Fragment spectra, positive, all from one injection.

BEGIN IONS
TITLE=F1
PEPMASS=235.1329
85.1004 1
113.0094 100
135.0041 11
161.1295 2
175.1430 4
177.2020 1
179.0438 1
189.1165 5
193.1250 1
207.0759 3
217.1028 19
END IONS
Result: Ion formula C14H19O3+; adduct and structure open. A better scan would help confirm this. Some main peaks are unassigned, so the spectrum may be mixed. RT = 416 s

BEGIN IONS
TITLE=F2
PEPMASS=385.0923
98.9125 1
111.0434 2 C6H7O2+
116.9868 1
119.0490 16 C8H7O+
129.0539 1 C6H9O3+
149.0237 3 C8H5O3+
175.0388 2 C10H7O3+
184.1055 1
193.0495 21 C10H9O4+
219.0642 1
267.8424 1
279.9315 1
297.0380 2 C16H9O6+
302.1467 1
313.0677 1
341.0651 31 C18H13O7+
342.0693 1
359.0768 10 C18H15O8+
362.9045 1
375.0834 1
385.0916 100 C20H17O8+ precursor
END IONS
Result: Ion formula probably C20H17O8+. RT = 450 s

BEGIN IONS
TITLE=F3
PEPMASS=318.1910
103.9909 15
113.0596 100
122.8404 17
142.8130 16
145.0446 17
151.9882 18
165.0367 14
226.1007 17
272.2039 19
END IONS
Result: Ion formula probably C15H28NO6+. A better scan would help confirm this. RT = 457 s

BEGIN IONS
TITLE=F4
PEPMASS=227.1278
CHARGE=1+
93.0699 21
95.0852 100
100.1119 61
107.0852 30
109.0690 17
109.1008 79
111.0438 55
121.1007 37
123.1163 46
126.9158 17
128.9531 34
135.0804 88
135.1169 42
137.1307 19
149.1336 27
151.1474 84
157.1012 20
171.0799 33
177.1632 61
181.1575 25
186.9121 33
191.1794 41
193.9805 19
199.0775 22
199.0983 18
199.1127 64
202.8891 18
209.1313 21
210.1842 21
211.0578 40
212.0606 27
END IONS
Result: Ion formula C12H19O4+; adduct and structure open. RT = 523 s

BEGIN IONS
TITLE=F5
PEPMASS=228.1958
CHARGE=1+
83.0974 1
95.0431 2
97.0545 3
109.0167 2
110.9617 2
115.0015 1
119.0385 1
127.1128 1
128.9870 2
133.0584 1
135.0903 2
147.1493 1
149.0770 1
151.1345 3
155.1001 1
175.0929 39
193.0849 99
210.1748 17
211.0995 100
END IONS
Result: Ion formula probably C13H26NO2+. Some main peaks are unassigned, so the spectrum may be mixed. RT = 413 s

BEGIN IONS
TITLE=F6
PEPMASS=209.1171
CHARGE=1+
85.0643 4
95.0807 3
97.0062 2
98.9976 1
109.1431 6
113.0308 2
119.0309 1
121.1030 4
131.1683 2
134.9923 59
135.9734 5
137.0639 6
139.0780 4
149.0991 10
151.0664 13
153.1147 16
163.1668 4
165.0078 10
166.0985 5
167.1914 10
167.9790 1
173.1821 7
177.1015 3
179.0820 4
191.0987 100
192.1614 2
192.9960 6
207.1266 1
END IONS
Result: Ion formula C12H17O3+; adduct and structure open. A better scan would help confirm this. Some main peaks are unassigned, so the spectrum may be mixed. RT = 418 s

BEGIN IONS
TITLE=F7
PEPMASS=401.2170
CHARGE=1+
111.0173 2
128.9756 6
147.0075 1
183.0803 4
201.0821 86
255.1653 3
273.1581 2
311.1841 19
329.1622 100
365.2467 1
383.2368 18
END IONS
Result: Ion formula C20H33O8+; adduct and structure open. A better scan would help confirm this. RT = 430 s

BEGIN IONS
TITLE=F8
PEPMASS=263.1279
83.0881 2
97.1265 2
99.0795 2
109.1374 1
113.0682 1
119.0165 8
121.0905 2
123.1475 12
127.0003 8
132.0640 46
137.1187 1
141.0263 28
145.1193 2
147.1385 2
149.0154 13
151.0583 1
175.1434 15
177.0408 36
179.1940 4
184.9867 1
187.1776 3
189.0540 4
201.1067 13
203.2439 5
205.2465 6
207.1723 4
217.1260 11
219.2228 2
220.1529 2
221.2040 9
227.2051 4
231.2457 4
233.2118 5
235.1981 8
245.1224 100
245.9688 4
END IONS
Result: Ion formula probably C15H19O4+. Some main peaks are unassigned, so the spectrum may be mixed. RT = 452 s

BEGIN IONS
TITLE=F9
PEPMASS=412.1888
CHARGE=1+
135.0804 29 C9H11O+
161.0963 1
209.1172 24 C12H17O3+ (piece *C(C)(C)c1ccc(OCC(O)CO)cc1)
227.0834 100 C12H16ClO2+ (piece *C(C)(C)c1ccc(OCC(O)CCl)cc1)
340.1620 5
355.1746 6
356.1765 2
END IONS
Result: [M+NH4]+ of C21H27ClO5, probably CC(C)(c1ccc(OCC(O)CO)cc1)c1ccc(OCC(O)CCl)cc1. RT = 382 s.
Possible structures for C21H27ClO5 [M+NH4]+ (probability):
- CC(C)(c1ccc(OCC(O)CO)cc1)c1ccc(OCC(O)CCl)cc1, p=0.80
- other, p=0.20

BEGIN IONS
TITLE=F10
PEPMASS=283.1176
91.0536 1
102.0910 3
109.1010 3
111.0439 3
119.0490 100 C8H7O+
123.1169 1
129.0543 4
137.0598 4 C8H9O2+
137.0961 2
140.1432 3
147.0653 1
155.1068 3
181.0972 8
182.0814 2
199.1076 8
209.0784 4
219.1744 6
229.1586 1
237.1851 7
239.1754 15
247.1694 12
265.1063 3
265.1796 12
283.1148 8 C14H19O6+ precursor
END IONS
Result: Likely formula C14H18O6 ([M+H]+, ion C14H19O6+). RT = 388 s

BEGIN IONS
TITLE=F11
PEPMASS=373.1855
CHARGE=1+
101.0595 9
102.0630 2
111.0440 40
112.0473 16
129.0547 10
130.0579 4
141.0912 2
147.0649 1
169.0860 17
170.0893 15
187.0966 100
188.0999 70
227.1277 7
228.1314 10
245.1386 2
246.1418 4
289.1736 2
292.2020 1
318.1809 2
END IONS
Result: The ion at 187.0966 would be the monomer if this is a proton-bound dimer. Small ions: 129.0547 C6H9O3+, 111.0440 C6H7O2+, 101.0595 C5H9O2+. RT = 422 s

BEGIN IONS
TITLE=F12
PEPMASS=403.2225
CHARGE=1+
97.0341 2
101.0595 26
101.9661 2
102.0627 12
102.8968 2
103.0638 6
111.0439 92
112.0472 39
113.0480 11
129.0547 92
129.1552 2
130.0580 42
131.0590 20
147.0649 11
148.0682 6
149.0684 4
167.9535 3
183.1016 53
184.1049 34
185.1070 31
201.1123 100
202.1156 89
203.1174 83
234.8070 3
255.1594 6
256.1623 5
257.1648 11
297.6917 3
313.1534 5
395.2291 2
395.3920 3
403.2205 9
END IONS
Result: Probably not a sample metabolite as such: magnesium adduct ion, MgC16H35N4O4S+. RT = 436 s

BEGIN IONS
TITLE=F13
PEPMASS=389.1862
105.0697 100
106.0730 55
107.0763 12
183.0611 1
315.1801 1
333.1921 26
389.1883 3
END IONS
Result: Small ions: 105.0697 C8H9+. Ranked ion formulas (unconfirmed): C24H25N2O3+ 0.36. RT = 423 s

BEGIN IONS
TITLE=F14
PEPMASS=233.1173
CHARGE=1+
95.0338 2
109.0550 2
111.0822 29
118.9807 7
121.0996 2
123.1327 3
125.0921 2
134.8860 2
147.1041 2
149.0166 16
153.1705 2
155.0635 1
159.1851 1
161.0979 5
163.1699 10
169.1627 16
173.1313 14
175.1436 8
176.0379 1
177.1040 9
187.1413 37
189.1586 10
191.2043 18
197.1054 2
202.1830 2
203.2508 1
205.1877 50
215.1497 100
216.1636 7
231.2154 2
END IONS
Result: Ion formula C14H17O3+; adduct and structure open. A better scan would help confirm this. Some main peaks are unassigned, so the spectrum may be mixed. RT = 410 s

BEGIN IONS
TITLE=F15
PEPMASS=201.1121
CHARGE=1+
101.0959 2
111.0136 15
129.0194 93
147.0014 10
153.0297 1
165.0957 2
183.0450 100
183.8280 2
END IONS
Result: Ion formula C10H17O4+; adduct and structure open. A better scan would help confirm this. Some main peaks are unassigned, so the spectrum may be mixed. RT = 438 s

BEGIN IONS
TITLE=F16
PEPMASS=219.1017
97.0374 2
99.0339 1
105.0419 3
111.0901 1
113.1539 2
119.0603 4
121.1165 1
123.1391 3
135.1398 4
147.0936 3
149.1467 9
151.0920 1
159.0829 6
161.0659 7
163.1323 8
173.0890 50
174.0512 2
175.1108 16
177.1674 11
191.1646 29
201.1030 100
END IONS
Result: Ion formula C13H15O3+; adduct and structure open. A better scan would help confirm this. Some main peaks are unassigned, so the spectrum may be mixed. RT = 384 s

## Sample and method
Organism: Homo sapiens
Instrument: LTQ Orbitrap Velos
Preparation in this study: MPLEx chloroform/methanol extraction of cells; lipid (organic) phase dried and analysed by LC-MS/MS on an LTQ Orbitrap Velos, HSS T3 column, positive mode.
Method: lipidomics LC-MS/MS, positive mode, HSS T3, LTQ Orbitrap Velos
Time: 36 h
Material: primary lung fibroblasts
Treatment: mock infection (no virus)
Study: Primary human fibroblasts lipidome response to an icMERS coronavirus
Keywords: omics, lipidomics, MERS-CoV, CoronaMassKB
